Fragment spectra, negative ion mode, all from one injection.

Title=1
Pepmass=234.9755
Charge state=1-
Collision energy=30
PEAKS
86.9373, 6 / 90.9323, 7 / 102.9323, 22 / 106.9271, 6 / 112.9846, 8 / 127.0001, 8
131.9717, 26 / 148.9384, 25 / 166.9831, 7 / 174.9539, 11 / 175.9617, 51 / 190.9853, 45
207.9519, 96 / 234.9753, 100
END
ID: Likely inorganic or metal-containing ion. Eluted at 763 s.

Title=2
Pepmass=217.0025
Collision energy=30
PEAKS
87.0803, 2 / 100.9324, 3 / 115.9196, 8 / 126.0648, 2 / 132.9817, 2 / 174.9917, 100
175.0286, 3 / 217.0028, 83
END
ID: Best ion formula, uncertain: C7H6ClN2O4-. A better scan would help confirm this. Eluted at 779 s.
Assigned peaks: 217.0028: C7H6ClN2O4- precursor; 174.9917: C5H4ClN2O3- (loss of C2H2O)

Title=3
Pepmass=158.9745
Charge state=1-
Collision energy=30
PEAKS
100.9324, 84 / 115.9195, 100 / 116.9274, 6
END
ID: Likely inorganic or metal-containing ion. Eluted at 760 s.

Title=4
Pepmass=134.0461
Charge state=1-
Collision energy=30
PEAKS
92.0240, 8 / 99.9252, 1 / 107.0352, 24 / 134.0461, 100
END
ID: Composition C4H8NO4-; not identified further. A better scan would help confirm this. Eluted at 759 s.
Assigned peaks: 134.0461: C4H8NO4- precursor; 107.0352: C3H7O4- (loss of HCN)

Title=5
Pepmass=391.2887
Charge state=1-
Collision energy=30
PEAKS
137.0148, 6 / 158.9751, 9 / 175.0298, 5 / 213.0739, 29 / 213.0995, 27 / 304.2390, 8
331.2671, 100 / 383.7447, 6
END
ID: Mass differences fit C2H4O2 to 331.2671. Formula candidates: C21H43O4S-, score 0.22. Eluted at 761 s.

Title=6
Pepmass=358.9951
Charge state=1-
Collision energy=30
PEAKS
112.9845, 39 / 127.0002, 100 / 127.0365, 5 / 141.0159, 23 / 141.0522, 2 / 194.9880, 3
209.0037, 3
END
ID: Reads as salt cluster ion (C8H9O8F3Na3-). Eluted at 763 s.

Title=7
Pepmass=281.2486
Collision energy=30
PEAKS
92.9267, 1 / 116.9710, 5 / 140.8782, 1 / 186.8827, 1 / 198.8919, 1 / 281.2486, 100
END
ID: Likely inorganic or metal-containing ion. A better scan would help confirm this. Eluted at 777 s.

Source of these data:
Source: Homo sapiens
MS platform: Thermo Q Exactive HF hybrid Orbitrap
Study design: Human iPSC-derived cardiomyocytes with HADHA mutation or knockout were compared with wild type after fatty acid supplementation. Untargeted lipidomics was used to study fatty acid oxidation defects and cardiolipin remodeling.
Material: iPSC-derived cardiomyocytes
Genotype: wild type
Method: reversed phase C18, negative mode
Time: 12 days
Mass range: lowmz
Treatment: fatty acid supplementation
Project: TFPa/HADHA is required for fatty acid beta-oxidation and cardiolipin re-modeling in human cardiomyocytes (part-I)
